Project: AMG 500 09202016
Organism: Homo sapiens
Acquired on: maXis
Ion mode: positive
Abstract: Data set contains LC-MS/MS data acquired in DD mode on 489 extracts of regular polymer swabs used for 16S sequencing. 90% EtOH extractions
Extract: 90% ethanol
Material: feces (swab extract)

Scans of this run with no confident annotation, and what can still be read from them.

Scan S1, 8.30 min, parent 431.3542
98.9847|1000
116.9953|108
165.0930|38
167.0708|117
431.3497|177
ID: Tentative composition C28H47O3+. This scan alone may not settle the call. Some main peaks are unassigned, so the spectrum may be mixed.

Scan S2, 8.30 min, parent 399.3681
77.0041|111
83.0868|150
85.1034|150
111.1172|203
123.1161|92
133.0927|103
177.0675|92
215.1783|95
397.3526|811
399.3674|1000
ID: By mass alone: 123.1161 C9H15+, 111.1172 C8H15+.

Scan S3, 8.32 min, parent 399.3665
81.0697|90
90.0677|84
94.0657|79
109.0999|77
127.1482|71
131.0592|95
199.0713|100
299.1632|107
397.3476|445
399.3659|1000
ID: By mass alone: 127.1482 C9H19+, 94.0657 C6H8N+, 81.0697 C6H9+.

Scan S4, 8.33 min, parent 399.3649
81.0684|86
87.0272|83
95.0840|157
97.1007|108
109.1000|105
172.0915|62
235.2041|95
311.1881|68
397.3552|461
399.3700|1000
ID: By mass alone: 97.1007 C7H13+.

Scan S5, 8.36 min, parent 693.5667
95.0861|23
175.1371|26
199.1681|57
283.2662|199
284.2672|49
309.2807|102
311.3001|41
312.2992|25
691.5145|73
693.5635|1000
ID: By mass alone: 95.0861 C7H11+.

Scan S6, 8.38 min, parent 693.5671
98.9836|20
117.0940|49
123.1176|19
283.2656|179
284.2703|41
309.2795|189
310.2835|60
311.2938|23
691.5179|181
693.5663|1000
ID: By mass alone: 123.1176 C9H15+.

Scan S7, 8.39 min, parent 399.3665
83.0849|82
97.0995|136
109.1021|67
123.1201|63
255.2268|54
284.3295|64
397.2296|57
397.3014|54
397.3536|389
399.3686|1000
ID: By mass alone: 109.1021 C8H13+, 83.0849 C6H11+.

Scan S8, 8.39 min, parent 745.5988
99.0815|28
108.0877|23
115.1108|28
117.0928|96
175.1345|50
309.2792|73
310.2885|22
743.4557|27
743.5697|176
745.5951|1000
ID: No confident match or formula.

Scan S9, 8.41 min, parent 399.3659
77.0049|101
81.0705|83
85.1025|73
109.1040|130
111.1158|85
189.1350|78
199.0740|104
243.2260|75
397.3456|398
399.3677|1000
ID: By mass alone: 111.1158 C8H15+, 81.0705 C6H9+.

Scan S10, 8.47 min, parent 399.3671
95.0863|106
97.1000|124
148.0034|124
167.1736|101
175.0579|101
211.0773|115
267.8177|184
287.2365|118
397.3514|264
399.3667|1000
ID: By mass alone: 97.1000 C7H13+, 95.0863 C7H11+.

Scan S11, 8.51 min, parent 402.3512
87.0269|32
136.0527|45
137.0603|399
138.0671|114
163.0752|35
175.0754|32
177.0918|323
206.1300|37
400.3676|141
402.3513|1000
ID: By mass alone: 137.0603 C8H9O2+.

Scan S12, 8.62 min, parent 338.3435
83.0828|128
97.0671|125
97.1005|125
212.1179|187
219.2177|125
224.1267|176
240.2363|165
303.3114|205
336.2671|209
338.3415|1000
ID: Tentative composition C22H44NO+. This scan alone may not settle the call.

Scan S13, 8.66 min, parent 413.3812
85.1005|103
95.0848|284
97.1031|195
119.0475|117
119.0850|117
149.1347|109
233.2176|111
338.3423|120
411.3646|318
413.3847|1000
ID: By mass alone: 119.0850 C9H11+, 95.0848 C7H11+, 85.1005 C6H13+.

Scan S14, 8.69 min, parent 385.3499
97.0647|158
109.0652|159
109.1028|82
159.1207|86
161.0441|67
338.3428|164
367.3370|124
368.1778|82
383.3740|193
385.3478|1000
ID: By mass alone: 109.0652 C7H9O+.

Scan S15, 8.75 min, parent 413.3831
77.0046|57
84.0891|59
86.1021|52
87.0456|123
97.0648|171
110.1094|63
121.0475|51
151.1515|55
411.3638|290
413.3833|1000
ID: No annotation.

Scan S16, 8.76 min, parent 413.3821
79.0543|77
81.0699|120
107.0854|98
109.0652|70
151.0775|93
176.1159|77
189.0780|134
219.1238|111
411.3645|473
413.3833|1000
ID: By mass alone: 109.0652 C7H9O+, 107.0854 C8H11+, 81.0699 C6H9+, 79.0543 C6H7+.

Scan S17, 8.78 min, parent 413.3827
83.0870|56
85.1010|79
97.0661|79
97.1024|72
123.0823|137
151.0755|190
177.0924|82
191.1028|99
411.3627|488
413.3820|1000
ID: By mass alone: 85.1010 C6H13+.

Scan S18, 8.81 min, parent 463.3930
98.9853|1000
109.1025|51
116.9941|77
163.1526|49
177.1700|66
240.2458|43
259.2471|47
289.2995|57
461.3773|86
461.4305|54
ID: Tentative composition C26H56O4P+. This scan alone may not settle the call.

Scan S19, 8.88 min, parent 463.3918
98.9844|1000 "H4O4P+"
116.9947|172
461.3856|70
463.3981|125
ID: Tentative composition C26H56O4P+. This scan alone may not settle the call.

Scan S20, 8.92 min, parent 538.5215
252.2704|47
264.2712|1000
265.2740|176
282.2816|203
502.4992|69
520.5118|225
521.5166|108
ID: The ion is C34H68NO3+. This scan alone may not settle the call.

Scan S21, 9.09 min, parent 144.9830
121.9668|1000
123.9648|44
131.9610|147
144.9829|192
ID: Likely inorganic or metal-containing ion.

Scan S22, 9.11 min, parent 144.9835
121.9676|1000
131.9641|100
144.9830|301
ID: Tentative composition C5H2N2NaS+. This spectrum alone may not be enough to confirm it. Some main peaks are unassigned, so the spectrum may be mixed.

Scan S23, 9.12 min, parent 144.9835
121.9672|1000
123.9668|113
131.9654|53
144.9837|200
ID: Likely inorganic or metal-containing ion.

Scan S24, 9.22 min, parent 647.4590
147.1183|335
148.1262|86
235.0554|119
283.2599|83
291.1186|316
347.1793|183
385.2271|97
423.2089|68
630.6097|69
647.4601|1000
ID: Tentative composition C42H64O3P+. This scan alone may not settle the call.

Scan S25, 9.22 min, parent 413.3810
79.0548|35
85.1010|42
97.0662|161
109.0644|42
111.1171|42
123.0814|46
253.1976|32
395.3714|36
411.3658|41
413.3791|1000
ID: Losses from the precursor: H2O to 395.3714. By mass alone: 111.1171 C8H15+, 85.1010 C6H13+, 79.0548 C6H7+.

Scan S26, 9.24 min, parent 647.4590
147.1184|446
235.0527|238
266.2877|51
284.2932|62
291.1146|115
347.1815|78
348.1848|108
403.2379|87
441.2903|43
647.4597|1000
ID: The ion is C42H64O3P+. This scan alone may not settle the call.

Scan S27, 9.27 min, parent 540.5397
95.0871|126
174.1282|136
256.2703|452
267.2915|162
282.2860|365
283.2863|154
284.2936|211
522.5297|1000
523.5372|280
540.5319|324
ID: Losses from the precursor: H2O to 522.5297. By mass alone: 174.1282 C12H16N+.

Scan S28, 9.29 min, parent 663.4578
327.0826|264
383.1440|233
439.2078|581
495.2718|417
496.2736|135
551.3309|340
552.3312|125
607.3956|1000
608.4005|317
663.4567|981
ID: The ion is C42H64O4P+.

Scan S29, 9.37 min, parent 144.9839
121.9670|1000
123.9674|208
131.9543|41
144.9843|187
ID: Tentative composition C5H2N2NaS+. This scan alone may not settle the call. Some main peaks are unassigned, so the spectrum may be mixed.

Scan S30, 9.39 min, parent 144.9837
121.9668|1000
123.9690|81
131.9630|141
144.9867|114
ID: Tentative composition C5H2N2NaS+. This scan alone may not settle the call. Some main peaks are unassigned, so the spectrum may be mixed.
